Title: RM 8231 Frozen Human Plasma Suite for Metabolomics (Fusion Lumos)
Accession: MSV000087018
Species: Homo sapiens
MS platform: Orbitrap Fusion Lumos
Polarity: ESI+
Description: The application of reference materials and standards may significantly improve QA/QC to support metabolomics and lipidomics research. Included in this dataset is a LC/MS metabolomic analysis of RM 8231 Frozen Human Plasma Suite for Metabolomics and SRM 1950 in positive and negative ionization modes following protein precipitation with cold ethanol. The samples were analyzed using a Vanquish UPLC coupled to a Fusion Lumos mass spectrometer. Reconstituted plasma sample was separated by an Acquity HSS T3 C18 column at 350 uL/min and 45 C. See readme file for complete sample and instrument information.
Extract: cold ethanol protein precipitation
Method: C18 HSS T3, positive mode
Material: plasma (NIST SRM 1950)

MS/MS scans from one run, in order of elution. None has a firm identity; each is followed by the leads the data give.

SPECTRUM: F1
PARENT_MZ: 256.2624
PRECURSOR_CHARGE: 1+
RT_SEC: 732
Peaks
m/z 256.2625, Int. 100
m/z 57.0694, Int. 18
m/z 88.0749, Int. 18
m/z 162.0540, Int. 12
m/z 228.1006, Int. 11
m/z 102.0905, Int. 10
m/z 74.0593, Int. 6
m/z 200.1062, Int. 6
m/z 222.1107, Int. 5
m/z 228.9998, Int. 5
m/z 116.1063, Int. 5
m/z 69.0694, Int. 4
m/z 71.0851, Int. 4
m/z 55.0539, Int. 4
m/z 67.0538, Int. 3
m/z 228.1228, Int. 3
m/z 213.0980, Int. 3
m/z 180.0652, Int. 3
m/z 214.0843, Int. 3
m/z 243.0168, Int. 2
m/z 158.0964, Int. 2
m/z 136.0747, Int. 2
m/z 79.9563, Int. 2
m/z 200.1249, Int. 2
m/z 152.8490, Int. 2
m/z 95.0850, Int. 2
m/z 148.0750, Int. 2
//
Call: Likely Palmitamide, CCCCCCCCCCCCCCCC(N)=O or a close isomer (C16H33NO, [M+H]+). A better scan would help confirm this.
Candidates for C16H33NO [M+H]+, with the chance of each: Palmitamide, CCCCCCCCCCCCCCCC(N)=O 0.24 | something else 0.76
Peak formulas, by exact mass: 55.0539 C4H7+ | 57.0694 C4H9+ | 67.0538 C5H7+ | 69.0694 C5H9+ | 71.0851 C5H11+ | 74.0593 C3H8NO+ | 88.0749 C4H10NO+ | 95.0850 C7H11+ | 102.0905 C5H12NO+ | 116.1063 C6H14NO+ | 256.2625 C16H34NO+ (precursor)

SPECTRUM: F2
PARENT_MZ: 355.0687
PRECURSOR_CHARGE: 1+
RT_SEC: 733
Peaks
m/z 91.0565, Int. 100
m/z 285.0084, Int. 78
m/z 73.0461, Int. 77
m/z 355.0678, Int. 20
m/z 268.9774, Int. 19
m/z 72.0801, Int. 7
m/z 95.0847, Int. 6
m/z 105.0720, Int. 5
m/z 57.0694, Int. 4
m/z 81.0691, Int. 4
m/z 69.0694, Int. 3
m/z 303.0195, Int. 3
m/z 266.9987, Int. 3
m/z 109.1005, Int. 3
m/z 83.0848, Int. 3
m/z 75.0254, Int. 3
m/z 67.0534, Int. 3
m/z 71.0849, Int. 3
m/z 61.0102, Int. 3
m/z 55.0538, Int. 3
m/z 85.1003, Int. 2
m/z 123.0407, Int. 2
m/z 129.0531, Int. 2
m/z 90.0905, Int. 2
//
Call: Likely siloxane background ion.

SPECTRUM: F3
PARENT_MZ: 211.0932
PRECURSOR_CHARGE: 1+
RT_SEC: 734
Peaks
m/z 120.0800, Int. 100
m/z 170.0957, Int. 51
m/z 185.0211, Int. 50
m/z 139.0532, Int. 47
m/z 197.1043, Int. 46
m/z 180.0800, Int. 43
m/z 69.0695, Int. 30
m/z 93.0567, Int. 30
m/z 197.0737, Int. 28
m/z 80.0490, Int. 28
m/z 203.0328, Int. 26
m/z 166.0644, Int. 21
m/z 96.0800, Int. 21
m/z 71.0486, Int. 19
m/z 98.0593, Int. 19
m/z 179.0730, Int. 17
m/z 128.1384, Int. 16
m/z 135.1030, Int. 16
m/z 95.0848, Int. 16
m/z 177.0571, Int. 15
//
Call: Small ions: 120.0800 C8H10N+, 95.0848 C7H11+, 80.0490 C5H6N+, 71.0486 C4H7O+, 69.0695 C5H9+. Commonly read as 120.0800 (phenylalanine immonium), though other structures fit.

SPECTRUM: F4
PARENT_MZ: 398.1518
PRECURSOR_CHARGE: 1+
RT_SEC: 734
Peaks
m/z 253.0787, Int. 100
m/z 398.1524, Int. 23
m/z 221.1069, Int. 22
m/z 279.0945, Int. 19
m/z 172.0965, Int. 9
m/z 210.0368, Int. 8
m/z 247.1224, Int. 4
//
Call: Composition C21H24N3O3S+; not identified further.

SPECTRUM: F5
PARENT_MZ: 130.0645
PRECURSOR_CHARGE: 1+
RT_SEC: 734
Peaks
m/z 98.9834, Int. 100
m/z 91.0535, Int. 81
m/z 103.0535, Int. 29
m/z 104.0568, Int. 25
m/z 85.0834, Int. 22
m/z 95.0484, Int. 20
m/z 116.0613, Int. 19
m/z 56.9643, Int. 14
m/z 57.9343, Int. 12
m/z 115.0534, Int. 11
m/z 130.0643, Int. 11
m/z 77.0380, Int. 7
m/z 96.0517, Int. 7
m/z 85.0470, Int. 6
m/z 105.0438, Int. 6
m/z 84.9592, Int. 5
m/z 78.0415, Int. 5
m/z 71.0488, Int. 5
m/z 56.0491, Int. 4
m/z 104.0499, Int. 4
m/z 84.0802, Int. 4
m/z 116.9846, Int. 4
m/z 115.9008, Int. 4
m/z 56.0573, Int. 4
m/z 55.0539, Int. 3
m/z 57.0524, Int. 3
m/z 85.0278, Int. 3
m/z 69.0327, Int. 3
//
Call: Composition C9H8N+; not identified further. A better scan would help confirm this. Some main peaks are unassigned, so the spectrum may be mixed.

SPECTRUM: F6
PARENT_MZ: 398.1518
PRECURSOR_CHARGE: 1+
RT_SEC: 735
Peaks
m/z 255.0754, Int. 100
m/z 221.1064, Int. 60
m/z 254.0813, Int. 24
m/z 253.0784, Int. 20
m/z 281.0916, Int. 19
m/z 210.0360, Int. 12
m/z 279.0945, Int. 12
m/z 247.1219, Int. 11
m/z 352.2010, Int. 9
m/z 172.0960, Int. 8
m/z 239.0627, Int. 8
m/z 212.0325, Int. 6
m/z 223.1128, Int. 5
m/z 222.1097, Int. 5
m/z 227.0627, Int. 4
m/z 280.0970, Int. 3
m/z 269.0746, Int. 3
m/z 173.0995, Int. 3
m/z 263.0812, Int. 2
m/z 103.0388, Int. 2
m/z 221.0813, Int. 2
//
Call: [M+H]+ of C21H23N3O3S; best candidate, uncertain: O=C(O)COCCN1CCN(C2=Nc3ccccc3Sc3ccccc32)CC1. Likely class: Benzothiazepines.
Candidates for C21H23N3O3S [M+H]+, with the chance of each: O=C(O)COCCN1CCN(C2=Nc3ccccc3Sc3ccccc32)CC1 0.64 | something else 0.36
Peak formulas, by exact mass: 172.0960 C8H14NO3+ | 210.0360 C13H8NS+ | 221.1064 C15H13N2+ | 239.0627 C14H11N2S+ | 247.1219 C17H15N2+ | 253.0784 C15H13N2S+ | 254.0813 C18H10N2+• | 255.0754 C14H11N2O3+

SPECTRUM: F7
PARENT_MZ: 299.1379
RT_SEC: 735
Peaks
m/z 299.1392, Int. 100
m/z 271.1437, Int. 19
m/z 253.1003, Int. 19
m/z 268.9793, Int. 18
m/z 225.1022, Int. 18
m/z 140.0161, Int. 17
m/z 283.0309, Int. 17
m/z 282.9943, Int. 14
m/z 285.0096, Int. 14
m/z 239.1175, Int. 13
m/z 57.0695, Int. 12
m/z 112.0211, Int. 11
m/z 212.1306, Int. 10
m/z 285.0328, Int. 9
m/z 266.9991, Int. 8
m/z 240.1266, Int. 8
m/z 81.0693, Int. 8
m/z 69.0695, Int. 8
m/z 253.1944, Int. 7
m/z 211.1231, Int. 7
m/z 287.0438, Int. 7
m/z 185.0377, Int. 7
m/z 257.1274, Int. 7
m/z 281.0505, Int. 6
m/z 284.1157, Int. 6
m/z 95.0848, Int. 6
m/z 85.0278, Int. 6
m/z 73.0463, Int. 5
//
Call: Losses from the precursor: C2H2O to 257.1274. Small ions: 95.0848 C7H11+, 85.0278 C4H5O2+, 81.0693 C6H9+, 69.0695 C5H9+, 57.0695 C4H9+.

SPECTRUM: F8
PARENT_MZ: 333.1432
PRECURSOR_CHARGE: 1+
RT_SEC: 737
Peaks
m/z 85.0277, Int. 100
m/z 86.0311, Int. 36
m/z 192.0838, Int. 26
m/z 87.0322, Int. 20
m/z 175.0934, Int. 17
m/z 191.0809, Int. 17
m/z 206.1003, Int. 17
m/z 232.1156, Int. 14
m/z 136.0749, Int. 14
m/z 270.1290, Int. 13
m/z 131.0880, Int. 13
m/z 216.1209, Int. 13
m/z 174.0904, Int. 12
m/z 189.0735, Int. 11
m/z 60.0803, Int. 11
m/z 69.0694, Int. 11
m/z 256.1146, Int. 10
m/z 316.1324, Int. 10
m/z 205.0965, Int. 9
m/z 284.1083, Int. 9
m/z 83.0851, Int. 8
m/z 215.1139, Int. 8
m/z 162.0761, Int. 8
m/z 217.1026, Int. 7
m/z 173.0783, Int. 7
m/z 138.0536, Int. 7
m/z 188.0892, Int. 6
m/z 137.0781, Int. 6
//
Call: C17H21N2O5+; most likely C17H20N2O5 as [M+H]+. No structure assigned. A better scan would help confirm this.
Peak formulas, by exact mass: 60.0803 C3H10N+ | 69.0694 C5H9+ | 83.0851 C6H11+ | 85.0277 C4H5O2+ | 136.0749 C8H10NO+ | 138.0536 C7H8NO2+ | 174.0904 C11H12NO+ | 189.0735 C8H13O5+ | 191.0809 C10H11N2O2+ | 205.0965 C11H13N2O2+ | 206.1003 C8H16NO5+

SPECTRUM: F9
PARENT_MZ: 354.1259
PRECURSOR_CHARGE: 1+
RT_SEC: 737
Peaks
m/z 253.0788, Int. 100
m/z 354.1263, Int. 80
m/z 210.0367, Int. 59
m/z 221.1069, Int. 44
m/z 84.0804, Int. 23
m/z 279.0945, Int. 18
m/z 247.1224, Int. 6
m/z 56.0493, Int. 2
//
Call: C19H20N3O2S+; most likely C19H19N3O2S as [M+H]+. No structure assigned.

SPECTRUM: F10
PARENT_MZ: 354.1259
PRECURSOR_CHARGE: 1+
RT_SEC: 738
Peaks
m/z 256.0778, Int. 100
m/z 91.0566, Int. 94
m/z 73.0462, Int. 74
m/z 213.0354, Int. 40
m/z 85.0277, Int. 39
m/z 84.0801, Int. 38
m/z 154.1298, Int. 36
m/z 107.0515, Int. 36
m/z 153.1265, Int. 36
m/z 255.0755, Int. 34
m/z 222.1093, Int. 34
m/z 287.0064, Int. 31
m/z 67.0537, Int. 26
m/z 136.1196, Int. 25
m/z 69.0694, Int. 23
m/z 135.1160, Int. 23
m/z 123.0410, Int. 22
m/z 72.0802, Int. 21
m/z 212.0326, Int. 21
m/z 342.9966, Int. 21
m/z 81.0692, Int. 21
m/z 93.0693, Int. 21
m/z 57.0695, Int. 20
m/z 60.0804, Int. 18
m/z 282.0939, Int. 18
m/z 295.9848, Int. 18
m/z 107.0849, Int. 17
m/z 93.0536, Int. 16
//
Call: C19H20N3O2S+; most likely C19H19N3O2S as [M+H]+. No structure assigned. Likely class: Benzothiazepines. A better scan would help confirm this.
Candidates for C19H19N3O2S [M+H]+, with the chance of each: O=C(O)CN1CCN(C2=Nc3ccccc3Sc3ccccc32)CC1 (in silico) 0.18 | something else 0.82
Peak formulas, by exact mass: 57.0695 C4H9+ | 60.0804 C3H10N+ | 67.0537 C5H7+ | 69.0694 C5H9+ | 72.0802 C4H10N+ | 81.0692 C6H9+ | 84.0801 C5H10N+ | 85.0277 C4H5O2+ | 91.0566 C4H11S+ | 93.0693 C7H9+ | 107.0515 C4H11OS+ | 107.0849 C8H11+ | 123.0410 C5H5N3O+• | 135.1160 C10H15+ | 213.0354 C13H9OS+ | 256.0778 C15H14NOS+ loss of C4H6N2O

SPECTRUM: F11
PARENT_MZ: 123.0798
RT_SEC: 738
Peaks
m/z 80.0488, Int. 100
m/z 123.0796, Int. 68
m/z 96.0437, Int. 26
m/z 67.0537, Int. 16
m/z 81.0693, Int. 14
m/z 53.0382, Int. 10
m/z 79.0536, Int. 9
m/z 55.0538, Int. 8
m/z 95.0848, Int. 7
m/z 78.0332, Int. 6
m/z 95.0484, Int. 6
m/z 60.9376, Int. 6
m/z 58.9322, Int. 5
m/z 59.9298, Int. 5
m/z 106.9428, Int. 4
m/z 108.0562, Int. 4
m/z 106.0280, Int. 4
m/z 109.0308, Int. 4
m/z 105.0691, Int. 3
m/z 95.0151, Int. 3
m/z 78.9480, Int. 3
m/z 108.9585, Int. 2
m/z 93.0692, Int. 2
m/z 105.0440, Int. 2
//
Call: Composition C8H11O+; not identified further. A better scan would help confirm this.

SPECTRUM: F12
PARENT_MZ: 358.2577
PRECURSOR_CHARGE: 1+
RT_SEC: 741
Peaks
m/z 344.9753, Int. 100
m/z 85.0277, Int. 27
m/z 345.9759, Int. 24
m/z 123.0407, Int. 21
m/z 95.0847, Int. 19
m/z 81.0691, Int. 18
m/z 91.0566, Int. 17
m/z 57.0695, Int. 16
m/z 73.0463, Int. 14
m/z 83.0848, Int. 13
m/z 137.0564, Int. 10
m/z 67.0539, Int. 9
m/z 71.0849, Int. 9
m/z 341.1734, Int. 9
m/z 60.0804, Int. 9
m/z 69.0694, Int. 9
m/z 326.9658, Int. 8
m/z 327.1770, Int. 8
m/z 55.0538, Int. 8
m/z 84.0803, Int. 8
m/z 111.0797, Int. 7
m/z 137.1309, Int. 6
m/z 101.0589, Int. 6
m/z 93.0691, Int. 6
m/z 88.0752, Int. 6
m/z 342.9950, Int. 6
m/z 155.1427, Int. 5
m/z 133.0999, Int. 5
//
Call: Composition C19H36NO5+; not identified further. A better scan would help confirm this. Some main peaks are unassigned, so the spectrum may be mixed.

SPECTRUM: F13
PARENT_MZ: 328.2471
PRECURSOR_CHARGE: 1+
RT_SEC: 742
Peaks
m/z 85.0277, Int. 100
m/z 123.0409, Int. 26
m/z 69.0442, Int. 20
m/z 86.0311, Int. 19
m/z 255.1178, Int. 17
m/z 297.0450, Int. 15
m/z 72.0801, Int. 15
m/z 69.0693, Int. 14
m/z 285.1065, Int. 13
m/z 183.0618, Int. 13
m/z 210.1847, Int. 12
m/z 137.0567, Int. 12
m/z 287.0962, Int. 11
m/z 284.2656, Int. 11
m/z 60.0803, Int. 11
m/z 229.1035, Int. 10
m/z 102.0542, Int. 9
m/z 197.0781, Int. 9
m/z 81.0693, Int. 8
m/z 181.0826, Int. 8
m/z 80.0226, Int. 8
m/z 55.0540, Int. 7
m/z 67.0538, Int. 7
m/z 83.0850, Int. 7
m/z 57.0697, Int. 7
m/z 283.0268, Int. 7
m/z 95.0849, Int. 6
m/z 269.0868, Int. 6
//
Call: Tentatively the lipid CAR 11:1 (C18H33NO4, [M+H]+). Some main peaks are unassigned, so the spectrum may be mixed.

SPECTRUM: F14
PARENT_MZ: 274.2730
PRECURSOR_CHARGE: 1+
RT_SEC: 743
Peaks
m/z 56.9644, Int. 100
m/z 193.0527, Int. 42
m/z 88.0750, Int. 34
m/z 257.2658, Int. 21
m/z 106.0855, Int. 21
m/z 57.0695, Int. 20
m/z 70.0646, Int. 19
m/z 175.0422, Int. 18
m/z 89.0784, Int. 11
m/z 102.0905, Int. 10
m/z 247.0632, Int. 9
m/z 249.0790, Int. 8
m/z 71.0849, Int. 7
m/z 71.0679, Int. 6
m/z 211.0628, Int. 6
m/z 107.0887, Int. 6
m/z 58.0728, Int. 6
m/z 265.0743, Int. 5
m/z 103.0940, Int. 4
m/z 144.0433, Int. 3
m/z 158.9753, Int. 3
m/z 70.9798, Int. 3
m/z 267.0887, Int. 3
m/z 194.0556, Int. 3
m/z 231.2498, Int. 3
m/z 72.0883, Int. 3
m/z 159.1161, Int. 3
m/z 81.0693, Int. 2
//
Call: Ion formula probably C16H36NO2+. Some main peaks are unassigned, so the spectrum may be mixed.

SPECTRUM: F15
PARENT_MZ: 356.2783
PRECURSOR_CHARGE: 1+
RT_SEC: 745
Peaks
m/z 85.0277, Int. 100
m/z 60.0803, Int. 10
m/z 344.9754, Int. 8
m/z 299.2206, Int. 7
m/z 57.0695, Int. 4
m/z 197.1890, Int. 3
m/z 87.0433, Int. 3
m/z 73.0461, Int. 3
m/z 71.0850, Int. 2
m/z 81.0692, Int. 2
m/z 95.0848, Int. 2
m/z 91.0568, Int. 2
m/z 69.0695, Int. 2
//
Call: C20H38NO4+; most likely C20H37NO4 as [M+H]+. No structure assigned. Likely class: Fatty Acyls.
Peak formulas, by exact mass: 57.0695 C4H9+ | 60.0803 C3H10N+ | 85.0277 C4H5O2+ | 299.2206 C17H31O4+ loss of C3H7N

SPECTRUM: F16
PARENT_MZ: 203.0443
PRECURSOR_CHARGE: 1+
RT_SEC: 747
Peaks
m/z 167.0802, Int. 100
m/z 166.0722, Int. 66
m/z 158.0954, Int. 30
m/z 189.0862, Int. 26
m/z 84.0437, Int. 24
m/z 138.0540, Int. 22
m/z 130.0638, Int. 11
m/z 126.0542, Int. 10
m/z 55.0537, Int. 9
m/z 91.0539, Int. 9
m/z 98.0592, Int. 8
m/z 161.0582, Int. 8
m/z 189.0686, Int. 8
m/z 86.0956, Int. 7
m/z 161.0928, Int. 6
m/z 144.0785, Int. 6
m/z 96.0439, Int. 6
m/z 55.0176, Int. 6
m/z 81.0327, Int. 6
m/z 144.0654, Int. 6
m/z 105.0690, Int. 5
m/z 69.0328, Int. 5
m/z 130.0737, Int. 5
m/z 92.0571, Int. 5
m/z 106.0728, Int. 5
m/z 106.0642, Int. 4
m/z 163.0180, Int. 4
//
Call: Small ions: 138.0540 C7H8NO2+, 126.0542 C6H8NO2+, 105.0690 C8H9+, 81.0327 C5H5O+, 69.0328 C4H5O+, 55.0176 C3H3O+.

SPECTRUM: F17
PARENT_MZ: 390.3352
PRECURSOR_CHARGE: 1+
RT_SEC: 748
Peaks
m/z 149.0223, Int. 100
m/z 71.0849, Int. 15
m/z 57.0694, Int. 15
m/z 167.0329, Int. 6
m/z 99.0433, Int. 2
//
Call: Ion formula probably C25H44NO2+. Some main peaks are unassigned, so the spectrum may be mixed.

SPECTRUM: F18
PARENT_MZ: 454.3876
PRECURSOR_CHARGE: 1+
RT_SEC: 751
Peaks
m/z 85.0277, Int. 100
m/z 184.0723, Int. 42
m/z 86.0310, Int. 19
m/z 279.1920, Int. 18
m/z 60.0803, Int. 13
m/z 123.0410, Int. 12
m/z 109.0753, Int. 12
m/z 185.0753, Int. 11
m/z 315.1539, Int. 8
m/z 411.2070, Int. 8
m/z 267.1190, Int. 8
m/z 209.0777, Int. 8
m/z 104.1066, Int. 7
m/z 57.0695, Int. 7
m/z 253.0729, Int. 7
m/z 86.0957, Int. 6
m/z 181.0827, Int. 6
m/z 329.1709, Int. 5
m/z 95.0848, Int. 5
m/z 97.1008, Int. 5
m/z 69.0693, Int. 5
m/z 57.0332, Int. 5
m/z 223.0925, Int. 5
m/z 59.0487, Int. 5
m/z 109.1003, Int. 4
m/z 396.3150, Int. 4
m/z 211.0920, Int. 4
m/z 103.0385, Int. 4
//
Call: Small ions: 109.0753 C6H9N2+, 104.1066 C5H14NO+, 97.1008 C7H13+, 95.0848 C7H11+, 86.0957 C5H12N+, 85.0277 C4H5O2+, 60.0803 C3H10N+, 57.0695 C4H9+. Commonly read as 85.0277 (the acylcarnitine marker), though other structures fit.

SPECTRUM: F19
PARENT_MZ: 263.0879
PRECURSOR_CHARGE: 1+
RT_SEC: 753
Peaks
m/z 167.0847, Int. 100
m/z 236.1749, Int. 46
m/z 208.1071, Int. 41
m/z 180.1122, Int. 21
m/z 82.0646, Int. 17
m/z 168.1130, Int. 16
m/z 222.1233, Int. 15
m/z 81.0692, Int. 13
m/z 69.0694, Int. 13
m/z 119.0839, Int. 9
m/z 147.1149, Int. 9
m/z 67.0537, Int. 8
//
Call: Composition C12H16NaO5+; not identified further. A better scan would help confirm this.
